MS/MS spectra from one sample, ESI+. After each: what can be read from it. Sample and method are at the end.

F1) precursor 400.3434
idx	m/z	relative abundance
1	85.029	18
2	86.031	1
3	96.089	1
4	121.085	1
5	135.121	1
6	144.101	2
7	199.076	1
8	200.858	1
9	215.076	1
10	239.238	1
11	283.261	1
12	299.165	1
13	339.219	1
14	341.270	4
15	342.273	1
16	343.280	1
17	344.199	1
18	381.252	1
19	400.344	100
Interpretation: Composition C23H46NO4+; not identified further. Likely class: Fatty Acyls. A better scan would help confirm this. (p = 0.98). RT 7.7 min.
Assigned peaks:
  85.029: C4H5O2+
  239.238: C16H31O+
  341.270: C20H37O4+ loss of C3H9N
  400.344: C23H46NO4+ (precursor)

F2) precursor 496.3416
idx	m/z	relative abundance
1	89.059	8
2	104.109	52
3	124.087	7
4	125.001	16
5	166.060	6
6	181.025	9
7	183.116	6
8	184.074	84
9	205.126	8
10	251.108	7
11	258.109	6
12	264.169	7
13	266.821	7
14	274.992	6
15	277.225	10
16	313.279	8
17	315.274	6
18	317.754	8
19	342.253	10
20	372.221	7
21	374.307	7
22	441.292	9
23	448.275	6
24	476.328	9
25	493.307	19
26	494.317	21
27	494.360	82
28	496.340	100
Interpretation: Composition C24H51NO7P+; not identified further. RT 7.9 min.

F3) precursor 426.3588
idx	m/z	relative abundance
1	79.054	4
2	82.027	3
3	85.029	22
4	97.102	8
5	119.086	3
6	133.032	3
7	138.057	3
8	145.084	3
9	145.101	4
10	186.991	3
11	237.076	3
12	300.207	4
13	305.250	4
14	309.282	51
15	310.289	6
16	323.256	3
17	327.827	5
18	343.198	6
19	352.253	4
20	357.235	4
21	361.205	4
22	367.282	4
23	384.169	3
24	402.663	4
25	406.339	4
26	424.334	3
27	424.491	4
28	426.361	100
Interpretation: Tentative composition C25H48NO4+. RT 8.0 min.

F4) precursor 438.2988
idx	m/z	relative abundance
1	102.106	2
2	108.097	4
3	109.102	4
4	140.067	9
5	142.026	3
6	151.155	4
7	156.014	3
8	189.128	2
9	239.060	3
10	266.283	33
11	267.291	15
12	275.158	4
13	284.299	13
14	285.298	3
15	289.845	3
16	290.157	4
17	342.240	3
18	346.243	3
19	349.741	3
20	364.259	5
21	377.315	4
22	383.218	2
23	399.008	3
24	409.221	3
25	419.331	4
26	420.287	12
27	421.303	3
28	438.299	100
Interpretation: Composition C21H45NO6P+; not identified further. RT 7.5 min.

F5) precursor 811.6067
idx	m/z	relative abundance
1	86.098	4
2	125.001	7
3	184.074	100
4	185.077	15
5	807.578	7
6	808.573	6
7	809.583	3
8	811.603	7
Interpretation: Probably PC 38:4, C46H84NO8P, as [M+H]+. What was isolated is the M+1 isotope of that ion. (p = 0.74). RT 8.0 min.

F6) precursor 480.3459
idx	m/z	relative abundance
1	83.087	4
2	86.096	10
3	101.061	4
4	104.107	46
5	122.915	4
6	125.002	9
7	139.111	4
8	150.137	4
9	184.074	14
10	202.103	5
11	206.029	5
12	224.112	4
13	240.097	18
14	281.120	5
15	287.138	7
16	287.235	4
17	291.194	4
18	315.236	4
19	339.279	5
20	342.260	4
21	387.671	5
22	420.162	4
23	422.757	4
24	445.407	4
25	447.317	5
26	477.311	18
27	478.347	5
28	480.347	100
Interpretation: Likely formula C24H50NO6P ([M+H]+, ion C24H51NO6P+). RT 7.7 min.

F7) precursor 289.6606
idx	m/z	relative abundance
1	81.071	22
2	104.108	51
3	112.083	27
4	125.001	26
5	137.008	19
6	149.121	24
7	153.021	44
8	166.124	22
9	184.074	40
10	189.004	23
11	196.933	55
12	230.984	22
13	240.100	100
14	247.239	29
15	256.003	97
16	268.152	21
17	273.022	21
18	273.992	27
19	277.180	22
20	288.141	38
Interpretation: Low-mass fragments fit 81.071 C6H9+. RT 7.5 min.

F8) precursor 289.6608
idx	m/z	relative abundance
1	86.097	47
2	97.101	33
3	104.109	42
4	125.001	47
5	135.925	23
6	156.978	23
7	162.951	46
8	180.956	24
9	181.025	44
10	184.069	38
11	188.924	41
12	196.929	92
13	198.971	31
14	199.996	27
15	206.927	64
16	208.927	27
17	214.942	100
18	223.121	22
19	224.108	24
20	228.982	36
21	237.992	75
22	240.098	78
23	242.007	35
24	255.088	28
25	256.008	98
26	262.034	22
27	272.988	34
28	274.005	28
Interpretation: Low-mass fragments fit 86.097 C5H12N+. Often a marker: 86.097 (leucine or isoleucine immonium); isomers are possible. RT 7.5 min.

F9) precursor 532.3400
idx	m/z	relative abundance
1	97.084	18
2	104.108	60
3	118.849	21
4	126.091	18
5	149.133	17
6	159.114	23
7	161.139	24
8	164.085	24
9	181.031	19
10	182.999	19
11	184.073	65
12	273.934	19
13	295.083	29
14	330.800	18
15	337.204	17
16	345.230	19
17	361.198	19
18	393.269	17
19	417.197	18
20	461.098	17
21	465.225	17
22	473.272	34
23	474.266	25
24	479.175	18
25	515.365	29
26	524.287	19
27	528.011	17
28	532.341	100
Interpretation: Tentative composition C27H51NO7P+. RT 7.7 min.

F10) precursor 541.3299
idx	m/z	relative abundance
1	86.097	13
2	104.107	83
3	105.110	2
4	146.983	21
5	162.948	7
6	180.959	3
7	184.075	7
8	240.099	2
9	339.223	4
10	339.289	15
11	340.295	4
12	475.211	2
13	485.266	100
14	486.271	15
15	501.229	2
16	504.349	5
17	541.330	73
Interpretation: Precursor loses C4H8 to 485.266. Low-mass fragments fit 104.107 C5H14NO+, 86.097 C5H12N+. Often a marker: 104.107 (choline); isomers are possible. RT 7.5 min.

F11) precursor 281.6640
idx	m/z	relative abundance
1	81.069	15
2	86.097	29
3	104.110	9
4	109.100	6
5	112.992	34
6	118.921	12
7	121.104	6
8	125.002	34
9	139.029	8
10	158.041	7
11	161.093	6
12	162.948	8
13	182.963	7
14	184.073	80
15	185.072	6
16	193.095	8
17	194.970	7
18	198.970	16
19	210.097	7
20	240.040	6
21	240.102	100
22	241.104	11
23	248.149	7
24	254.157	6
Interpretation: Low-mass fragments fit 81.069 C6H9+. RT 8.0 min.

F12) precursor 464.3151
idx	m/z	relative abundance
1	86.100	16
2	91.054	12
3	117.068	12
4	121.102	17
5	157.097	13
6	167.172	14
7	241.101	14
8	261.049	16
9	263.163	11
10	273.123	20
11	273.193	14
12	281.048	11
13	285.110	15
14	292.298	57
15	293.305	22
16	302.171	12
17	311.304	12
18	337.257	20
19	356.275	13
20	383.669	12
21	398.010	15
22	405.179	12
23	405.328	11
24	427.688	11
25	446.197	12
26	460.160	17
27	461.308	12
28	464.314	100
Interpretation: Composition C23H47NO6P+; not identified further. A better scan would help confirm this. RT 7.7 min.

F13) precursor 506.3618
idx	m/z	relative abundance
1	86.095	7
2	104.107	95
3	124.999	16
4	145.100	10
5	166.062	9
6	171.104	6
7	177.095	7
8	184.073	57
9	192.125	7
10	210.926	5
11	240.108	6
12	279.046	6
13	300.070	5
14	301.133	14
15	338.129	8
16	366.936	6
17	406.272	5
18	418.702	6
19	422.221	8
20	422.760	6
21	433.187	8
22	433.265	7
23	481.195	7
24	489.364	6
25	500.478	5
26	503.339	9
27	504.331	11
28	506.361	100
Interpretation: Probably LPC O-18:2, C26H52NO6P, as [M+H]+. (p = 0.88). RT 7.8 min.
Assigned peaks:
  104.107: C5H14NO+
  184.073: C5H15NO4P+
  406.272: C20H41NO5P+
  506.361: C26H53NO6P+ (precursor)

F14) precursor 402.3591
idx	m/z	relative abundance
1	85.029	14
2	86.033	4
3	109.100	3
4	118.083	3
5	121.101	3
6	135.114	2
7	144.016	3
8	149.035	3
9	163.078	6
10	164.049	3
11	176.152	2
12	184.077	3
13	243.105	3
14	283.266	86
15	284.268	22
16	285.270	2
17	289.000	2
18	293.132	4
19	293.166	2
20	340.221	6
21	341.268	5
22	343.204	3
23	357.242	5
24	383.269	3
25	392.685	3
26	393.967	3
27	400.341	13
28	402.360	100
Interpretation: Tentative composition C23H48NO4+. (p = 0.77). RT 7.6 min.
Assigned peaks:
  85.029: C4H5O2+
  121.101: C9H13+
  283.266: C18H35O2+
  402.360: C23H48NO4+ (precursor)

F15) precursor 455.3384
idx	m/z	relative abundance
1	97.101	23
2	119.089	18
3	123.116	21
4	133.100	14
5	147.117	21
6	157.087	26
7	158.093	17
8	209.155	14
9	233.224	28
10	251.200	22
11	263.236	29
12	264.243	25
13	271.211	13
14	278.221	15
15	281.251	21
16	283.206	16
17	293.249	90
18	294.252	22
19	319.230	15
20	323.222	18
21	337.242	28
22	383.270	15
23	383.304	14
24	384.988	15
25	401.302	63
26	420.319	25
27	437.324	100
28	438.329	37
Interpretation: Low-mass fragments fit 158.093 C6H12N3O2+, 157.087 C8H13O3+, 147.117 C11H15+, 97.101 C7H13+. RT 7.7 min.

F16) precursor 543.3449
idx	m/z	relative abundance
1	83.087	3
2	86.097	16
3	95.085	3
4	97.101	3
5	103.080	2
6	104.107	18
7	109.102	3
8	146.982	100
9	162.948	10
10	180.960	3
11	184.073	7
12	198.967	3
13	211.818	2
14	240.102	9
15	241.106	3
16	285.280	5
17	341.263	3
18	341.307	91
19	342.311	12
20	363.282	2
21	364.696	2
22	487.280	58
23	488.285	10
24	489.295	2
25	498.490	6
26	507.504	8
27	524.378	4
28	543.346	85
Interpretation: Low-mass fragments fit 104.107 C5H14NO+, 86.097 C5H12N+. Often a marker: 104.107 (choline); isomers are possible. RT 8.0 min.

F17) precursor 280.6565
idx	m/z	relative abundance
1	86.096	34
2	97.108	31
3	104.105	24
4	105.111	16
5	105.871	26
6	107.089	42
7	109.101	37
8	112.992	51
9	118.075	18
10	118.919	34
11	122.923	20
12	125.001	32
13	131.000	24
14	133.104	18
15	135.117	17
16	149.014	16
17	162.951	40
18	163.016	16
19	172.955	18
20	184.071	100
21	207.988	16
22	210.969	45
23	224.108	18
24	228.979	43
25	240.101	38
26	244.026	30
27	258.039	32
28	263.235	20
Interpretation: Likely inorganic or metal-containing ion. A better scan would help confirm this. (p = 0.54). RT 7.7 min.

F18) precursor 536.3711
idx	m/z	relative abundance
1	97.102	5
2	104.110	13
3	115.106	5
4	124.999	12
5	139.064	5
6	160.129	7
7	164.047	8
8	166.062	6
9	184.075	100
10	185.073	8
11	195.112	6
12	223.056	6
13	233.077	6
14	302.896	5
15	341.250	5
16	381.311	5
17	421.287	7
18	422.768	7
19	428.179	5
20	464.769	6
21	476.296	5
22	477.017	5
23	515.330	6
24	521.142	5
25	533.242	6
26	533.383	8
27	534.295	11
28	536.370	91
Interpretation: Probably LPC 19:1, C27H54NO7P, as [M+H]+. (p = 0.74). RT 8.0 min.
Assigned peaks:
  97.102: C7H13+
  164.047: C5H11NO3P+
  184.075: C5H15NO4P+
  421.287: C25H42O3P+
  536.370: C27H55NO7P+ (precursor)

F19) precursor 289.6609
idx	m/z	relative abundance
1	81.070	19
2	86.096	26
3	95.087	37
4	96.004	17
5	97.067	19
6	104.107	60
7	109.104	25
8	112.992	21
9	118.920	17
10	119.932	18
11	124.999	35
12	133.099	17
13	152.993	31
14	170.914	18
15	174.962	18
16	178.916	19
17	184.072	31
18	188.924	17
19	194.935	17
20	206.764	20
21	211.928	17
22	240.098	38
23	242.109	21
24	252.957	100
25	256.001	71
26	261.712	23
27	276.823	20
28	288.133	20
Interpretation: Low-mass fragments fit 86.096 C5H12N+, 81.070 C6H9+. RT 7.5 min.

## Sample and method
Organism or sample type: Homo sapiens
MS platform: maXis 4G
Preparation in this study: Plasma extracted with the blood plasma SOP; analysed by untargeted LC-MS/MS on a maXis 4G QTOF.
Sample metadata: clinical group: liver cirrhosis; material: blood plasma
Title: Nobel twin study blood plasma
